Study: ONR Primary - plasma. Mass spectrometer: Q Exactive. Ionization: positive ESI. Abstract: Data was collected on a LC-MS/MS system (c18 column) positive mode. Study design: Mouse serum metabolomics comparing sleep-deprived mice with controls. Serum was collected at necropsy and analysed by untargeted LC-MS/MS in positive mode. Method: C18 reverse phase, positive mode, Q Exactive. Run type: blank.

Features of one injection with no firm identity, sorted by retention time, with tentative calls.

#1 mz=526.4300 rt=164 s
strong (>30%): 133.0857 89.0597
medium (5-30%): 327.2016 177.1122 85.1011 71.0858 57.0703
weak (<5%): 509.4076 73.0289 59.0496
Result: [M+NH4]+ of C27H56O8; a weak lead is CCCCCCCCCCCCCOCCOCCOCCOCCOCCOCCOCCO or something close to it. Likely class: Organooxygen compounds.
Peak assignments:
509.4076 C27H57O8+ (NH3 lost)
327.2016 C14H31O8+
85.1011 C6H13+
73.0289 C3H5O2+
71.0858 C5H11+
59.0496 C3H7O+
57.0703 C4H9+
Candidates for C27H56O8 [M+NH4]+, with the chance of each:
CCCCCCCCCCCCCOCCOCCOCCOCCOCCOCCOCCO (0.41)
CC(C)CCCCCCCCCCOCCOCCOCCOCCOCCOCCOCCO (0.04)
something else (0.55)

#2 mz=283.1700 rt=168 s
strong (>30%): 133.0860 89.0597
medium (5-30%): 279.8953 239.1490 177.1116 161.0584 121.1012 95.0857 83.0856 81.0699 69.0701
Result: No confident match or formula.

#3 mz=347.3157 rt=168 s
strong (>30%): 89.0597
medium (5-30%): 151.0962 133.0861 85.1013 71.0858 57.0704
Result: [M+H]+ of C20H42O4; a weak lead is 2-[2-(2-tetradecoxyethoxy)ethoxy]ethanol, CCCCCCCCCCCCCCOCCOCCOCCO or something close to it.
Peak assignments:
151.0962 C6H15O4+
85.1013 C6H13+
71.0858 C5H11+
57.0704 C4H9+
Candidates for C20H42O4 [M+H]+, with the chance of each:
2-[2-(2-tetradecoxyethoxy)ethoxy]ethanol, CCCCCCCCCCCCCCOCCOCCOCCO (0.41)
something else (0.59)

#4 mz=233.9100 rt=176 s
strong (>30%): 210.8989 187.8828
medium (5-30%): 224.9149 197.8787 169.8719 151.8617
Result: Likely inorganic or metal-containing ion.

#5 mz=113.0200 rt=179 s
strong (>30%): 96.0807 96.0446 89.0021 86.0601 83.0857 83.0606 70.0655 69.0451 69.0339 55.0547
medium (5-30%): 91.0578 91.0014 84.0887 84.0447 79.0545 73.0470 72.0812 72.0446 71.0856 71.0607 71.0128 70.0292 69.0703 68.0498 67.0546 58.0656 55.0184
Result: Unassigned.

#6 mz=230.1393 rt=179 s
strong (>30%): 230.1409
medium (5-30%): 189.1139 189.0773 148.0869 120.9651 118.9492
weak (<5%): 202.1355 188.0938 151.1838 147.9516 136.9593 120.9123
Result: Tentative composition C12H16N5+. The call may need more than this one scan.

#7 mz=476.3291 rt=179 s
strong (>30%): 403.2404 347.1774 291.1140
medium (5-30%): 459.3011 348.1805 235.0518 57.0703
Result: Tentative composition C28H47NO3P+. Likely class: Benzene and substituted derivatives.
Peak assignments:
459.3011 C28H44O3P+ (NH3 lost)
403.2404 C24H36O3P+ (C4H11N lost)
347.1774 C20H28O3P+
291.1140 C16H20O3P+
235.0518 C12H12O3P+
57.0703 C4H9+
Candidates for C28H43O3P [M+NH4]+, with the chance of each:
bis(2,4-ditert-butylphenyl) hydrogen phosphite, CC(C)(C)c1ccc(OP(O)Oc2ccc(C(C)(C)C)cc2C(C)(C)C)c(C(C)(C)C)c1 (0.35)
something else (0.65)

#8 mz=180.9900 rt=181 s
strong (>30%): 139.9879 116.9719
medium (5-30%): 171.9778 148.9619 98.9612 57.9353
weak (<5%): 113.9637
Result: Likely inorganic or metal-containing ion.

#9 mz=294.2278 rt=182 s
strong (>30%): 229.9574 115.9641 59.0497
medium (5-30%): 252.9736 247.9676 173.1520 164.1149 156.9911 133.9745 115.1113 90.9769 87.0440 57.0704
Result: Unknown.

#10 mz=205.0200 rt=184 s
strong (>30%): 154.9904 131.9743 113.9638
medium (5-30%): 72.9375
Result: Likely inorganic or metal-containing ion.

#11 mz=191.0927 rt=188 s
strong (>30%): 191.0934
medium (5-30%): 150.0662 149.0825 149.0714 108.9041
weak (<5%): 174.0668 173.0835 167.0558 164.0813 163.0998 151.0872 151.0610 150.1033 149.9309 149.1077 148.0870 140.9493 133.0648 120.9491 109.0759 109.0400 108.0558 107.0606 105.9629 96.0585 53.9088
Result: Tentative composition C9H11N4O+.
Peak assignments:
191.0934 precursor
174.0668 C9H8N3O+ (NH3 lost)
173.0835 C9H9N4+ (H2O lost)
164.0813 C8H10N3O+ (HCN lost)
151.0872 C8H11N2O+ (CN2 lost)
151.0610 C6H7N4O+ (C3H4 lost)
150.0662 C7H8N3O+ (C2H3N lost)
149.0825 C7H9N4+ (C2H2O lost)
149.0714 C8H9N2O+ (CH2N2 lost)
148.0870 C8H10N3+ (HNCO lost)
109.0759 C6H9N2+ (C3H2N2O lost)
109.0400 C5H5N2O+ (C4H6N2 lost)
108.0558 C5H6N3+ (C4H5NO lost)
107.0606 C6H7N2+ (C3H4N2O lost)

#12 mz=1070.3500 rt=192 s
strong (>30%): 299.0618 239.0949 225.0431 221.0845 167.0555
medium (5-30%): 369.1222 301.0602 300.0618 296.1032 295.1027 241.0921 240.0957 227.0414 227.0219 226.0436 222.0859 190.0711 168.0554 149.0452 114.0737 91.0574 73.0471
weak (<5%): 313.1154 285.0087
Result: Likely siloxane background ion.

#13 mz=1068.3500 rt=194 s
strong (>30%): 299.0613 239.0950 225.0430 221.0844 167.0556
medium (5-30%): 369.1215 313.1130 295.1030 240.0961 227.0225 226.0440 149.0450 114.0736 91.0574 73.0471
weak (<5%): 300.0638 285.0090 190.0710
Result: Likely siloxane background ion.

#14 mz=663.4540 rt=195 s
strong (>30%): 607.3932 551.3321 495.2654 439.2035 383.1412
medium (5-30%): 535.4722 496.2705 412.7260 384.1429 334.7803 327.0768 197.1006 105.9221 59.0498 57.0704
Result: Likely Tris(2,4-di-tert-butylphenyl)phosphate, CC(C)(C)c1ccc(OP(=O)(Oc2ccc(C(C)(C)C)cc2C(C)(C)C)Oc2ccc(C(C)(C)C)cc2C(C)(C)C)c(C(C)(C)C)c1 or a close isomer (C42H63O4P, [M+H]+). Likely class: Organic phosphoric acids and derivatives.
Peak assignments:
607.3932 C38H56O4P+ (C4H8 lost)
551.3321 C34H48O4P+
495.2654 C30H40O4P+
439.2035 C26H32O4P+
383.1412 C22H24O4P+
327.0768 C18H16O4P+
59.0498 C3H7O+
57.0704 C4H9+
Candidates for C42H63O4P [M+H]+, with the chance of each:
Tris(2,4-di-tert-butylphenyl)phosphate, CC(C)(C)c1ccc(OP(=O)(Oc2ccc(C(C)(C)C)cc2C(C)(C)C)Oc2ccc(C(C)(C)C)cc2C(C)(C)C)c(C(C)(C)C)c1 (0.30)
tris(3,5-ditert-butylphenyl) phosphate, CC(C)(C)c1cc(OP(=O)(Oc2cc(C(C)(C)C)cc(C(C)(C)C)c2)Oc2cc(C(C)(C)C)cc(C(C)(C)C)c2)cc(C(C)(C)C)c1 (0.05)
tris[2-(2,4,4-trimethylpentan-2-yl)phenyl] phosphate, CC(C)(C)CC(C)(C)c1ccccc1OP(=O)(Oc1ccccc1C(C)(C)CC(C)(C)C)Oc1ccccc1C(C)(C)CC(C)(C)C (0.05)
something else (0.60)

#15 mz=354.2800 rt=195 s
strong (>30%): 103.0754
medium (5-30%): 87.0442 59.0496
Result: Not annotated.

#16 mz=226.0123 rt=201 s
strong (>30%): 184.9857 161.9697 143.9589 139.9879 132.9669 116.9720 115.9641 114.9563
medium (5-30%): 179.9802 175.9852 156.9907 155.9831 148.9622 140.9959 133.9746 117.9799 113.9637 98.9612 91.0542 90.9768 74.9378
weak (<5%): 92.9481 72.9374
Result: Likely inorganic or metal-containing ion.

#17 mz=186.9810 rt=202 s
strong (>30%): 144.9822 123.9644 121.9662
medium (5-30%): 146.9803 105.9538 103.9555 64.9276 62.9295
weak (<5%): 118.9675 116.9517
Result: Likely inorganic or metal-containing ion.

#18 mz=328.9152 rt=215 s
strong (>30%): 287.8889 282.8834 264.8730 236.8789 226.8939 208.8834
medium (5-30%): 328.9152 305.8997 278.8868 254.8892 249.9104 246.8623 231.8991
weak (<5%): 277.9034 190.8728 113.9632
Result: Likely inorganic or metal-containing ion.

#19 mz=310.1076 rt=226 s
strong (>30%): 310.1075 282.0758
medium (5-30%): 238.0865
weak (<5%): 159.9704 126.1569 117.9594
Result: Ion C18H16NO4+, likely [M+H]+ of C18H15NO4; structure open.
Peak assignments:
310.1075 precursor
282.0758 C16H12NO4+ (C2H4 lost)
238.0865 C15H12NO2+ (C3H4O2 lost)
Candidates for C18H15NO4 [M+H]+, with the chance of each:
ethyl 4-(1,3-dioxo-4H-isoquinolin-2-yl)benzoate, CCOC(=O)c1ccc(N2C(=O)Cc3ccccc3C2=O)cc1 (0.11)
ethyl 2-(4-hydroxyphenyl)-4-oxoquinoline-1-carboxylate, CCOC(=O)n1c(-c2ccc(O)cc2)cc(=O)c2ccccc21 (0.07)
something else (0.82)
